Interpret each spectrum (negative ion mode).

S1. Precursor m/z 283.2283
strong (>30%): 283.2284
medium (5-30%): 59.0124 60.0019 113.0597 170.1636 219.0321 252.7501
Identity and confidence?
Tentative composition C17H31O3-. This scan alone may not settle the call. The spectrum may be mixed. It comes off at 2.1 min. Energy setting: 32.5.

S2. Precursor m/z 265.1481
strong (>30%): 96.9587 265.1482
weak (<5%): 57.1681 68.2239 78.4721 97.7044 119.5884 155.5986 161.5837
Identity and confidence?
Tentative composition C12H25O4S-. This scan alone may not settle the call. It comes off at 1.6 min. Energy setting: 32.5.

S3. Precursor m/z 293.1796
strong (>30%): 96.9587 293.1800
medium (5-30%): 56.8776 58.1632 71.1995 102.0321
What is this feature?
Tentative composition C14H29O4S-. This scan alone may not settle the call. It comes off at 1.9 min. Energy setting: 32.5.

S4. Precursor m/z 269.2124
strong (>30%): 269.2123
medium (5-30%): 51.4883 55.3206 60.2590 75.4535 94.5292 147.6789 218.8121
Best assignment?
Ion formula C16H29O3-; adduct and structure open. This scan alone may not settle the call. It comes off at 1.8 min. Energy setting: 32.5.

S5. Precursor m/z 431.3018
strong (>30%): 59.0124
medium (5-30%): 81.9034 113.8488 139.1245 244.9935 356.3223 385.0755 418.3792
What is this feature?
Tentative composition C23H43O7-. It comes off at 2.1 min. Energy setting: 32.5.

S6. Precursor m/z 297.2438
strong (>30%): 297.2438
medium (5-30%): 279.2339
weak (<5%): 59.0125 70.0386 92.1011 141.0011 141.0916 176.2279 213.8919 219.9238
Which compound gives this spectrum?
Ion formula C18H33O3-; adduct and structure open. It comes off at 2.3 min. Energy setting: 32.5.

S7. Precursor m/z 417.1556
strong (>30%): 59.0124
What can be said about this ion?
Ion formula C22H25O8-; adduct and structure open. This scan alone may not settle the call. It comes off at 0.8 min. Energy setting: 32.5.

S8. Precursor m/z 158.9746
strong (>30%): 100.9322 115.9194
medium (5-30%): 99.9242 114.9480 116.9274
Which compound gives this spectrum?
Reads as inorganic or metal-containing ion. It comes off at 1.6 min. Energy setting: 32.5.

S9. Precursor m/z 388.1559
strong (>30%): 164.0344 [C8H6NO3-] 388.1550 [C24H22NO4- (precursor)]
medium (5-30%): 53.9405 71.0484 92.0993 109.1018 [C8H13-] 220.0563 228.0661 [C13H10NO3-]
Identity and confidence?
Tentative composition C24H22NO4-. This scan alone may not settle the call. It comes off at 2.0 min. Energy setting: 32.5.

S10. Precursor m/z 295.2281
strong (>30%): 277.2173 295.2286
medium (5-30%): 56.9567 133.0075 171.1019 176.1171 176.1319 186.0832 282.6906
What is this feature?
A weak lead: FA 18:2;O, C18H32O3, [M-H]-. It comes off at 2.0 min. Energy setting: 32.5.

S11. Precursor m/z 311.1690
strong (>30%): 311.1689 [C17H27O3S- (precursor)]
medium (5-30%): 183.0110 [C8H7O3S-]
weak (<5%): 90.0419 93.9842 297.7929
What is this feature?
[M-H]- of C17H28O3S; a weak lead is 4-undecan-3-ylbenzenesulfonic acid, CCCCCCCCC(CC)c1ccc(S(=O)(=O)O)cc1 or something close to it. Likely class: Benzene and substituted derivatives. It comes off at 1.8 min. Energy setting: 32.5.
Chance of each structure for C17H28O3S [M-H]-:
C11-LAS, CCCCCCC(CCCC)c1ccc(S(=O)(=O)O)cc1 0.30
4-undecan-3-ylbenzenesulfonic acid, CCCCCCCCC(CC)c1ccc(S(=O)(=O)O)cc1 0.13
4-undecylbenzenesulfonic acid, CCCCCCCCCCCc1ccc(S(=O)(=O)O)cc1 0.05
other 0.52

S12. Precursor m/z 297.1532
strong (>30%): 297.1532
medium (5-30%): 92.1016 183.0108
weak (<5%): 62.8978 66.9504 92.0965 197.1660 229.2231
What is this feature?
Tentative composition C16H25O3S-. This scan alone may not settle the call. It comes off at 1.7 min. Energy setting: 32.5.

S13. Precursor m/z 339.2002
strong (>30%): 339.2001 [C19H31O3S- (precursor)]
medium (5-30%): 183.0111 [C8H7O3S-]
weak (<5%): 143.1228 174.0547 236.9352 246.8861
What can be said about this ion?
Tentative composition C19H31O3S-. It comes off at 2.1 min. Energy setting: 32.5.

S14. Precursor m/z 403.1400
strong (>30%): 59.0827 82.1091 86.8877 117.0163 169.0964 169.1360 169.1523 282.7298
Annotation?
Tentative composition C21H23O8-. This scan alone may not settle the call. Some main peaks are unassigned, so the spectrum may be mixed. It comes off at 0.8 min. Energy setting: 32.5.

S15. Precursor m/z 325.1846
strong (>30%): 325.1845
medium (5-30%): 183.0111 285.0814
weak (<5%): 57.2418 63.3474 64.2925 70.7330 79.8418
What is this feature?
Ion formula C18H29O3S-; adduct and structure open. This scan alone may not settle the call. It comes off at 1.9 min. Energy setting: 32.5.

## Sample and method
Source: Homo sapiens
MS platform: Thermo Q Exactive Orbitrap
Sample metadata: method: negative ion mode, C18 reversed phase; material: melanoma cells; strain: A375; extract: methanol; chromatography: Reversed phase; Phenomenex Kinetex C18 (30 x 2.1mm,1.7 um)
Study: Ranolazine induced metabolic rewiring improves melanoma responses to targeted therapy and immunotherapy - lipidomics
Accession: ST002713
